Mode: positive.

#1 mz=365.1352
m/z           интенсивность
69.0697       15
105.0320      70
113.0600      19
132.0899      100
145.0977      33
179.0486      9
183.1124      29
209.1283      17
Small ions: 113.0600 C6H9O2+, 69.0697 C5H9+. No confident formula. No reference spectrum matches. RT 402 s.

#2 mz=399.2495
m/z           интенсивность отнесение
55.0543       49            C4H7+
57.0700       100           C4H9+
58.0727       16
89.0617       8
98.9837       30            H4O4P+
109.0655      5             C7H9O+
114.0723      8
120.0797      5
124.9991      8             C2H6O4P+
Tentatively Tri(butoxyethyl)phosphate, CCCCOCCOP(=O)(OCCOCCCC)OCCOCCCC (C18H39O7P, [M+H]+). RT 402 s.
Possible structures for C18H39O7P [M+H]+ (probability): 0.51 Tri(butoxyethyl)phosphate, CCCCOCCOP(=O)(OCCOCCCC)OCCOCCCC; 0.22 tris[2-(2-methylpropoxy)ethyl] phosphate, CC(C)COCCOP(=O)(OCCOCC(C)C)OCCOCC(C)C; 0.03 tris(2-butan-2-yloxyethyl) phosphate, CCC(C)OCCOP(=O)(OCCOC(C)CC)OCCOC(C)CC; 0.24 other

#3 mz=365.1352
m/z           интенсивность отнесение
57.0706       94            C4H9+
71.0858       100           C5H11+
85.0646       41            C5H9O+
105.0322      72
124.0828      86
133.1009      70            C10H13+
137.0298      24
137.0965      23            C9H13O+
147.1130      45
163.0760      30            C10H11O2+
206.1090      69            C16H14+•
298.8460      8
Ion formula probably C20H22NaO5+. The call may need more than this one scan. RT 403 s.

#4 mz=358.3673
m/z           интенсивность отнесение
57.0698       51            C4H9+
58.0724       9
60.0437       14            C2H6NO+
69.0337       8             C4H5O+
70.0646       100           C4H8N+
81.0690       4             C6H9+
88.0745       62
100.9900      5
105.0727      13
117.0679      6
122.0520      6
143.0458      5
154.9968      6
171.1130      17
193.0996      6
The ion is C22H48NO2+. A better scan would help confirm this. RT 404 s.

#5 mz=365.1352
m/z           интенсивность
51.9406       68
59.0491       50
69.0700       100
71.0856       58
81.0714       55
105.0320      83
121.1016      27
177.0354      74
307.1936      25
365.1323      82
Small ions: 121.1016 C9H13+, 71.0856 C5H11+, 69.0700 C5H9+, 59.0491 C3H7O+. No confident formula. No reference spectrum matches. RT 406 s.

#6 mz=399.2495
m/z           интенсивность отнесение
55.0540       10            C4H7+
57.0701       100           C4H9+
73.0279       7             C3H5O2+
87.0435       6             C4H7O2+
88.0745       5
98.9852       19
105.0320      6
195.1149      9             C8H20O3P+
206.1297      5
301.1218      5
Tentatively Tri(butoxyethyl)phosphate, CCCCOCCOP(=O)(OCCOCCCC)OCCOCCCC (C18H39O7P, [M+H]+). RT 407 s.
Possible structures for C18H39O7P [M+H]+ (probability): 0.51 Tri(butoxyethyl)phosphate, CCCCOCCOP(=O)(OCCOCCCC)OCCOCCCC; 0.22 tris[2-(2-methylpropoxy)ethyl] phosphate, CC(C)COCCOP(=O)(OCCOCC(C)C)OCCOCC(C)C; 0.03 tris(2-butan-2-yloxyethyl) phosphate, CCC(C)OCCOP(=O)(OCCOC(C)CC)OCCOC(C)CC; 0.24 other

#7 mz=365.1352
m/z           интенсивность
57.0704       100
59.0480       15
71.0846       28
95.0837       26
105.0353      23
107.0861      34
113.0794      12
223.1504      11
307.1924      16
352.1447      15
Small ions: 107.0861 C8H11+, 71.0846 C5H11+, 59.0480 C3H7O+, 57.0704 C4H9+. No confident formula. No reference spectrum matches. RT 408 s.

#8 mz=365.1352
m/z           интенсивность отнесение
57.0730       22
69.0702       66            C5H9+
81.0678       100
105.0325      79            C7H5O+
119.0842      34
133.0992      13
147.1157      64            C11H15+
181.0857      17            C10H13O3+
182.0973      17
207.1180      13
222.9702      55
Ion formula probably C20H22NaO5+. RT 408 s.

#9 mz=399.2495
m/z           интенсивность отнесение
55.0539       17            C4H7+
56.9633       8
57.0703       100           C4H9+ (piece *CCCC)
87.0455       15
98.9852       6
103.0394      7             C4H7O3+
133.0837      5
225.1235      6             C9H22O4P+
232.1013      10
315.0106      5
Likely Tri(butoxyethyl)phosphate, CCCCOCCOP(=O)(OCCOCCCC)OCCOCCCC (C18H39O7P, [M+H]+). Likely class: Organic phosphoric acids and derivatives. A better scan would help confirm this. RT 408 s.
Possible structures for C18H39O7P [M+H]+ (probability): 0.81 Tri(butoxyethyl)phosphate, CCCCOCCOP(=O)(OCCOCCCC)OCCOCCCC; 0.19 other

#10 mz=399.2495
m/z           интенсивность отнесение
55.0523       15
57.0702       100           C4H9+ (piece *CCCC)
91.0532       16            C7H7+
97.9680       16
103.0535      10            C8H7+
121.9774      22
156.0944      9
223.0773      21
305.1152      11
Likely Tri(butoxyethyl)phosphate, CCCCOCCOP(=O)(OCCOCCCC)OCCOCCCC (C18H39O7P, [M+H]+). Likely class: Organic phosphoric acids and derivatives. A better scan would help confirm this. RT 408 s.
Possible structures for C18H39O7P [M+H]+ (probability): 0.81 Tri(butoxyethyl)phosphate, CCCCOCCOP(=O)(OCCOCCCC)OCCOCCCC; 0.19 other

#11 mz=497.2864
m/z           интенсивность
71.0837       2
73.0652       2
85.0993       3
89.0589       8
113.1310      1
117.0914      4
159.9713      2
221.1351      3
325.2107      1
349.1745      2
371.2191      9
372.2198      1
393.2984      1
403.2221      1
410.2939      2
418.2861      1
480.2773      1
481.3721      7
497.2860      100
Ion formula probably C28H42NaO6+. A better scan would help confirm this. RT 408 s.

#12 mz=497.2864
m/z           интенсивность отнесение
57.0693       41            C4H9+
71.0860       14            C5H11+
73.0275       9             C3H5O2+
89.0590       81
90.0545       17
111.0457      9
113.0600      7             C6H9O2+
133.0999      10
167.0681      14            C7H12NaO3+
198.8957      7
229.0815      17
325.2112      28
326.2192      6
353.2084      27
371.2190      100
372.2197      39
419.2714      4
466.3096      6
497.2839      20            C28H42NaO6+ precursor
Ion C28H42NaO6+, likely [M+Na]+ of C28H42O6; structure open. Likely class: Prenol lipids. A better scan would help confirm this. RT 408 s.

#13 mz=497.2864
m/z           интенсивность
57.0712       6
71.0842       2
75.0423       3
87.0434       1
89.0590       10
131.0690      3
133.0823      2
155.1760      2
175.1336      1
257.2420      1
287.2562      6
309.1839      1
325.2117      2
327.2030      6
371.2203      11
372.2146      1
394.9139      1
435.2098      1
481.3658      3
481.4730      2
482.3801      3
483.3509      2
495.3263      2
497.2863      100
Ion formula probably C28H42NaO6+. A better scan would help confirm this. RT 409 s.

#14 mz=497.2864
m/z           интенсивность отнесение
57.0701       45            C4H9+
58.9630       31
69.0694       15            C5H9+
71.0828       18
83.0840       9
85.1024       8
89.0582       22
91.0546       31            C7H7+
107.0829      24
135.0790      7
236.1497      7
281.0385      20
325.2123      35            C20H30NaO2+
326.2101      14            C18H30O5+•
353.2076      28            C21H30NaO3+
371.2167      100           C21H32NaO4+
372.2202      25
373.2189      17
456.3381      5
479.2715      8
482.3990      7
497.2851      36            C28H42NaO6+ precursor
Ion C28H42NaO6+, likely [M+Na]+ of C28H42O6; structure open. A better scan would help confirm this. RT 409 s.

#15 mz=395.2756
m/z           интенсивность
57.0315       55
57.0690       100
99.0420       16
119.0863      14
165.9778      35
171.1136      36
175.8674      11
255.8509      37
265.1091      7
Small ions: 119.0863 C9H11+, 57.0690 C4H9+. No confident formula. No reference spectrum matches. RT 411 s.

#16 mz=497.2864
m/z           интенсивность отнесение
59.0481       8             C3H7O+
69.0670       8
71.0855       9             C5H11+
73.0654       8             C4H9O+
83.0846       7             C6H11+
89.0600       19
97.0628       20            C4H10NaO+
167.0673      5             C7H12NaO3+
196.1694      14
229.0811      23
271.2755      7
284.1339      12
309.2177      4             C20H30NaO+
325.2113      49            C20H30NaO2+
326.2141      5
353.2103      27
354.2110      18
371.2181      100           C21H32NaO4+
372.2204      50
377.1081      8
377.1553      10
403.2290      5
480.3112      6
481.2896      4
497.2866      95            C28H42NaO6+ precursor
Ion C28H42NaO6+, likely [M+Na]+ of C28H42O6; structure open. Likely class: Prenol lipids. RT 412 s.

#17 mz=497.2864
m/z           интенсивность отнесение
57.0702       3             C4H9+
59.0592       2
71.0858       1             C5H11+
85.0995       2
89.0590       3
97.0975       2
101.0701      2
104.1057      1
133.0838      2
166.0591      1
167.0638      2
327.2135      2             C16H32NaO5+
371.2181      14            C21H32NaO4+
372.2179      1
459.1447      1
481.3701      6
497.2861      100           C28H42NaO6+ precursor
Ion C28H42NaO6+, likely [M+Na]+ of C28H42O6; structure open. Likely class: Prenol lipids. A better scan would help confirm this. RT 413 s.

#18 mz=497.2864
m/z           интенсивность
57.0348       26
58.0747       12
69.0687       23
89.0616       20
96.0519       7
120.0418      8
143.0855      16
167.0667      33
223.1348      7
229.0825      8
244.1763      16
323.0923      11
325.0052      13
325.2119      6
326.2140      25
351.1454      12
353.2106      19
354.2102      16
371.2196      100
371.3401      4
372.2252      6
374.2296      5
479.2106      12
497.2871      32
Ion formula probably C28H42NaO6+. RT 413 s.

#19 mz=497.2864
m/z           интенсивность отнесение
69.0668       6
73.0280       17            C3H5O2+
83.0132       20            C4H3O2+
89.0606       32
95.0840       8
113.0615      6
233.1171      17            C14H17O3+
236.1458      4
281.1899      4             C20H25O+
287.1410      19
325.2118      66            C20H30NaO2+
341.2025      8
354.2107      6
363.0697      9
371.2199      39
372.2246      29            C21H33NaO4+•
413.1281      4
497.2877      100           C28H42NaO6+ precursor
Ion C28H42NaO6+, likely [M+Na]+ of C28H42O6; structure open. Likely class: Prenol lipids. A better scan would help confirm this. RT 415 s.

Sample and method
Sample origin: Tolypocladium inflatum
Instrument: 6545 Q-TOF LC/MS
Preparation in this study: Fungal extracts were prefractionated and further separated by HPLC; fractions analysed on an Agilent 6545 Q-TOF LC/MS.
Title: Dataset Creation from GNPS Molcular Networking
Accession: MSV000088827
